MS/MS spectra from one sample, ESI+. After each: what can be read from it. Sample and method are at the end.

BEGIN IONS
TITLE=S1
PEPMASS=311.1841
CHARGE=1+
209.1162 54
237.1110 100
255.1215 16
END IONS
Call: Neutral losses: C4H8 to 255.1215. C17H27O5+; most likely C17H26O5 as [M+H]+. No structure assigned. Estimated probability 0.83. RT 8.1 min.

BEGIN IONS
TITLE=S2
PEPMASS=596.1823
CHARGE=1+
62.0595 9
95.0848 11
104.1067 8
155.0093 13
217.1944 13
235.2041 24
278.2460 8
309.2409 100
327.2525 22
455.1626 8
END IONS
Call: By mass alone: 104.1067 C5H14NO+, 95.0848 C7H11+, 62.0595 C2H8NO+. RT 8.1 min.

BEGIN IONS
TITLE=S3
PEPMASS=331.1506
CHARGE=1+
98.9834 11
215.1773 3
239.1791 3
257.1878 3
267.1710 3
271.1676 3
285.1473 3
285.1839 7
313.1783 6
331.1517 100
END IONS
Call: Unknown. RT 8.2 min.

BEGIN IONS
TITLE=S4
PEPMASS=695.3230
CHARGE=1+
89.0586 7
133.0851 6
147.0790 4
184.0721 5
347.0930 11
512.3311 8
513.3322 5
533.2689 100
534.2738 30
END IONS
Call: Neutral losses: C6H10O5 to 533.2689. Best ion formula, uncertain: C33H52NaO14+. RT 8.2 min.

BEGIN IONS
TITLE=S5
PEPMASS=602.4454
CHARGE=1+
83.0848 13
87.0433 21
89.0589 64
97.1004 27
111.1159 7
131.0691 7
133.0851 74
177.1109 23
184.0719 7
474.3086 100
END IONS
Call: Composition C29H64NO11+; not identified further. Estimated probability 0.98. RT 8.4 min.

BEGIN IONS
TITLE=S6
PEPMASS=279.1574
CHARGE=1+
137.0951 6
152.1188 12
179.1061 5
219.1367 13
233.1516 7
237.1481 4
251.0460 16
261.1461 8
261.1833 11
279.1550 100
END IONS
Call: Neutral losses: H2O to 261.1461, CH2O2 to 233.1516, C2H4O2 to 219.1367. By mass alone: 137.0951 C9H13O+. RT 8.4 min.

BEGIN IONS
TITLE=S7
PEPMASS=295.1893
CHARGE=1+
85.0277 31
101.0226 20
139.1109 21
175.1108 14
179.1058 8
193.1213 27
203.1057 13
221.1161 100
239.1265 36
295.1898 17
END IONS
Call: Neutral losses: C4H8 to 239.1265. C17H27O4+; most likely C17H26O4 as [M+H]+. No structure assigned. Estimated probability 0.87. RT 8.5 min.

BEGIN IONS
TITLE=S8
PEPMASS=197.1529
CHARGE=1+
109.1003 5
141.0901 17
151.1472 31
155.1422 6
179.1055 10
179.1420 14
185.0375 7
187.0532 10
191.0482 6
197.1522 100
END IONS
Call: Neutral losses: H2O to 179.1420, C2H2O to 155.1422, CH2O2 to 151.1472, C4H8 to 141.0901. C12H21O2+; most likely C12H20O2 as [M+H]+. No structure assigned. Estimated probability 0.88. RT 8.5 min.

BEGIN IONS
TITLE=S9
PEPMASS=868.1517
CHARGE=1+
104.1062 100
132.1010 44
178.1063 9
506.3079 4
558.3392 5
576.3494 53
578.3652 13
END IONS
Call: By mass alone: 132.1010 C6H14NO2+, 104.1062 C5H14NO+. Often a marker: 104.1062 (choline); isomers are possible. RT 8.5 min.

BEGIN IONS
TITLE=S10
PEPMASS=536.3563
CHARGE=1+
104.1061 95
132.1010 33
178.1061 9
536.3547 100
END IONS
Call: Best ion formula, uncertain: C30H50NO7+. This scan alone may not settle the call. Estimated probability 0.89. RT 8.6 min.

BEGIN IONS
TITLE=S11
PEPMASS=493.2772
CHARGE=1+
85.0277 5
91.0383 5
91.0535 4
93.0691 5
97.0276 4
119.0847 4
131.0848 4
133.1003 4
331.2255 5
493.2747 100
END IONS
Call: Best ion formula, uncertain: C27H41O8+. This scan alone may not settle the call. Estimated probability 0.79. RT 8.6 min.
Candidates for C27H40O8 [M+H]+, with the chance of each: 10% Desoxycorticosterone glucoside, CC12CCC(=O)C=C1CCC1C2CCC2(C)C(C(=O)COC3OC(CO)C(O)C(O)C3O)CCC12; 3% CC(=O)OCC(OC(C)=O)C1(O)CCC2C3CCC4CC(OC(C)=O)CCC4(C)C3C(=O)CC21C; 87% other

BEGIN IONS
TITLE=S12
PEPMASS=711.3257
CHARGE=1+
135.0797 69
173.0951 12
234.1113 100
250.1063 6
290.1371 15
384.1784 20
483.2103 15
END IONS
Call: Best ion formula, uncertain: C41H47N2O9+. Estimated probability 0.71. RT 8.7 min.

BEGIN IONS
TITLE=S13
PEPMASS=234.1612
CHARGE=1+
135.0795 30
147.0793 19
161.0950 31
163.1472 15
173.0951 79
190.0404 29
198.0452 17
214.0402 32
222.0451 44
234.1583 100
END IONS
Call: By mass alone: 163.1472 C12H19+. RT 8.7 min.

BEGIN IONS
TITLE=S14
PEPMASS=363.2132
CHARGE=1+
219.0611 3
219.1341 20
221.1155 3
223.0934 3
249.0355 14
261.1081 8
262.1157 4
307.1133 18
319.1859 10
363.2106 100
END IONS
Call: C19H32NaO5+; most likely C19H32O5 as [M+Na]+. No structure assigned. This scan alone may not settle the call. Estimated probability 0.72. RT 8.8 min.

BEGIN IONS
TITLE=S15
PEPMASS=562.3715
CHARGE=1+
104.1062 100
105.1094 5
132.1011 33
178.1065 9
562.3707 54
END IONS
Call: [M+H]+ of C32H51NO7; a weak lead is LDGCC 22:6, CCC=CCC=CCC=CCC=CCC=CCC=CCCC(=O)OCC(O)COC(OCC[N+](C)(C)C)C(=O)[O-] or something close to it. Estimated probability 0.66. RT 8.8 min.
Candidates for C32H51NO7 [M+H]+, with the chance of each: 66% LDGCC 22:6, CCC=CCC=CCC=CCC=CCC=CCC=CCCC(=O)OCC(O)COC(OCC[N+](C)(C)C)C(=O)[O-]; 3% CCC=CCC=CCC=CCC=CCC=CCC=CCCC(=O)OC(CO)COC(OCC[N+](C)(C)C)C(=O)[O-] (in silico); 31% other

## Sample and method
Source given for the study: environmental samples
MS platform: LTQ Orbitrap Elite
Study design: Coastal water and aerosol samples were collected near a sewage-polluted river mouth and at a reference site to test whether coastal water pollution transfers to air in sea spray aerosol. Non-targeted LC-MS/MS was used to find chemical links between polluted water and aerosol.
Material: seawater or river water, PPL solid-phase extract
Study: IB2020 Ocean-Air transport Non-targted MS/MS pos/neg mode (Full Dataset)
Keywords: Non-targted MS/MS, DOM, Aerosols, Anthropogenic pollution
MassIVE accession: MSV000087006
